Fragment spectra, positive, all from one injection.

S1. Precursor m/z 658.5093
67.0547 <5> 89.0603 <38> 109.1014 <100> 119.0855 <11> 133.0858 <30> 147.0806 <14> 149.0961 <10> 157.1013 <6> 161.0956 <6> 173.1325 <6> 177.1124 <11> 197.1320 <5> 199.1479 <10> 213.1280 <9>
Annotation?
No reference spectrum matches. Formula: undetermined. Fragments with one fitting formula: 173.1325 C13H17+, 157.1013 C12H13+, 119.0855 C9H11+, 109.1014 C8H13+, 89.0603 C4H9O2+. Elutes at 20.3 min.

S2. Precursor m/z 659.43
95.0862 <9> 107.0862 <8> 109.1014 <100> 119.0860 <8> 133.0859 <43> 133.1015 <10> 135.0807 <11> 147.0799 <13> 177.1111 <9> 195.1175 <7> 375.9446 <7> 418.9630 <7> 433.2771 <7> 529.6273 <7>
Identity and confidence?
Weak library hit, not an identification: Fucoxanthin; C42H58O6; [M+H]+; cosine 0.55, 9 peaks. Formula: undetermined. Fragments with one fitting formula: 135.0807 C9H11O+, 133.1015 C10H13+, 119.0860 C9H11+, 109.1014 C8H13+, 107.0862 C8H11+, 95.0862 C7H11+. Elutes at 20.3 min.

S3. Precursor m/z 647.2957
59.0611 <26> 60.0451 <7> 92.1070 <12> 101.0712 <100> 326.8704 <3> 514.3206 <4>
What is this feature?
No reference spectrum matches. Formula: undetermined. Fragments with one fitting formula: 101.0712 C4H9N2O+, 60.0451 C2H6NO+, 59.0611 C2H7N2+. Elutes at 20.3 min.

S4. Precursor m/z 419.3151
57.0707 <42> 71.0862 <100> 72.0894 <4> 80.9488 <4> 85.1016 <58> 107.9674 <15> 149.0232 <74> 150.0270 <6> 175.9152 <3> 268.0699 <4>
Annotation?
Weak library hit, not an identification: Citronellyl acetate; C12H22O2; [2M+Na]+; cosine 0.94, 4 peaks. Formula: undetermined. Fragments with one fitting formula: 85.1016 C6H13+, 71.0862 C5H11+, 57.0707 C4H9+. Elutes at 20.3 min.

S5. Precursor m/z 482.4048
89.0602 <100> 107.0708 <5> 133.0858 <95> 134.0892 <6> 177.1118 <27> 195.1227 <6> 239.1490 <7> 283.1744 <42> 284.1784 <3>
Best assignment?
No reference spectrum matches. Formula: undetermined. Fragments with one fitting formula: 107.0708 C4H11O3+, 89.0602 C4H9O2+. Elutes at 20.3 min.

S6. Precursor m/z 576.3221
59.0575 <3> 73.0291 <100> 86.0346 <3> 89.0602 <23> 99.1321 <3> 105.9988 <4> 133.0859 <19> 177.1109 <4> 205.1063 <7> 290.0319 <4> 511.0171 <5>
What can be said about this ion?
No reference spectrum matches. Formula: undetermined. Fragments with one fitting formula: 89.0602 C4H9O2+, 73.0291 C3H5O2+. Elutes at 20.4 min.

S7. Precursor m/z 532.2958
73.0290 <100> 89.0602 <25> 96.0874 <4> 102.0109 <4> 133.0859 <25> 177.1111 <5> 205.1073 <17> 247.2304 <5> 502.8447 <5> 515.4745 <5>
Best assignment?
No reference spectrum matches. Formula: undetermined. Fragments with one fitting formula: 89.0602 C4H9O2+, 73.0290 C3H5O2+. Elutes at 20.4 min.

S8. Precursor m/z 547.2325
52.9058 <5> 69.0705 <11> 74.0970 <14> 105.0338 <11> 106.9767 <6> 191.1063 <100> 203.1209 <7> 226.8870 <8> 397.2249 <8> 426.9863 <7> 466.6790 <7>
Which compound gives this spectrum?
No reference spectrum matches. Formula: undetermined. Fragments with one fitting formula: 74.0970 C4H12N+, 69.0705 C5H9+. Elutes at 20.2 min.

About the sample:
Source: Theonella swinhoei
Instrument: Q Exactive
Preparation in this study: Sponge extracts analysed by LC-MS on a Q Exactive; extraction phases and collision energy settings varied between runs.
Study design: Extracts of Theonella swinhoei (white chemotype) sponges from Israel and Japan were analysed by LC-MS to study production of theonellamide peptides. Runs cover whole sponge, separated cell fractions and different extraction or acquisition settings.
Dataset: Theonella swinhoei (white chemotype)
